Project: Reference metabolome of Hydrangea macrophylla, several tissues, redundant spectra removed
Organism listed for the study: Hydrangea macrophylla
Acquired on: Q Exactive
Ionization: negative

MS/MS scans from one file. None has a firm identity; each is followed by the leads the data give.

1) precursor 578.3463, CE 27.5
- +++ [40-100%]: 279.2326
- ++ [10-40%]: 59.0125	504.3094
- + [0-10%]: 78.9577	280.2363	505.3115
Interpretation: Tentative composition C28H53NO9P-.

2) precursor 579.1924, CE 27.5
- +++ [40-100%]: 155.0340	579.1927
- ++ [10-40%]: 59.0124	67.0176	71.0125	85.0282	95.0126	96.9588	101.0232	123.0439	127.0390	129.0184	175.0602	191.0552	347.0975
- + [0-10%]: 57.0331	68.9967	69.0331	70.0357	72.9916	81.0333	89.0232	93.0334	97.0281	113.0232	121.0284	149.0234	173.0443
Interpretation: C24H35O16-; most likely C24H36O16 as [M-H]-. No structure assigned.

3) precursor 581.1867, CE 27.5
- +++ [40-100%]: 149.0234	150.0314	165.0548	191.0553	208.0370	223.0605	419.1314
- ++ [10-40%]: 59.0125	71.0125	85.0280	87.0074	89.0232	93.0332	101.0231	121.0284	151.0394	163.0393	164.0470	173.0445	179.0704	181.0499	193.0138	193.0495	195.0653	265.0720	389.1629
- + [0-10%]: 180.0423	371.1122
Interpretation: Low-mass fragments fit 150.0314 C6H4N3O2-.

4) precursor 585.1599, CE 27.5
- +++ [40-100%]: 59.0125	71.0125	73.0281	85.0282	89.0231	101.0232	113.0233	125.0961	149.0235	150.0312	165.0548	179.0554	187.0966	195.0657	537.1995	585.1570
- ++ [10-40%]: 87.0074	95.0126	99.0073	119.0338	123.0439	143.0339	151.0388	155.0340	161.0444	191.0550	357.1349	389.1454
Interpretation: Low-mass fragments fit 150.0312 C6H4N3O2-.

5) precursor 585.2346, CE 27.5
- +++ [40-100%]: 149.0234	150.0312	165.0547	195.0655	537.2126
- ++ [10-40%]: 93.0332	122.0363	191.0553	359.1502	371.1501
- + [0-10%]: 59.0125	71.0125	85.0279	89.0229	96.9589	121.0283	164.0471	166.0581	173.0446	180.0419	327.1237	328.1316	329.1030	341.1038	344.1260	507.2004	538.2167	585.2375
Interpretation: Low-mass fragments fit 150.0312 C6H4N3O2-, 122.0363 C5H4N3O-.

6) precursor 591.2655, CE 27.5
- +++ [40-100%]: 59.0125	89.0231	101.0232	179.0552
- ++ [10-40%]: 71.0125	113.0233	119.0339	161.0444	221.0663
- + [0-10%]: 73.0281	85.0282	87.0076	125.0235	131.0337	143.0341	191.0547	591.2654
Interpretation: Tentative composition C27H43O14-. The call may need more than this one scan.

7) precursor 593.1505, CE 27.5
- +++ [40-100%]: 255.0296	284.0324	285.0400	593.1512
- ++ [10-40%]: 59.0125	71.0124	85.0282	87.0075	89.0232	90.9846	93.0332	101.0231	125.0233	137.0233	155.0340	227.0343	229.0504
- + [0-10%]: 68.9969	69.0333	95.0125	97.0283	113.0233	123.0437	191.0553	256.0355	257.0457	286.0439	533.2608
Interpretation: Composition C27H29O15-; not identified further.

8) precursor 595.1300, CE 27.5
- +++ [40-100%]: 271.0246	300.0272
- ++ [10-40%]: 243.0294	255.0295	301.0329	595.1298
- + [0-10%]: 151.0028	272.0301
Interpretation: C26H27O16-; most likely C26H28O16 as [M-H]-. No structure assigned.
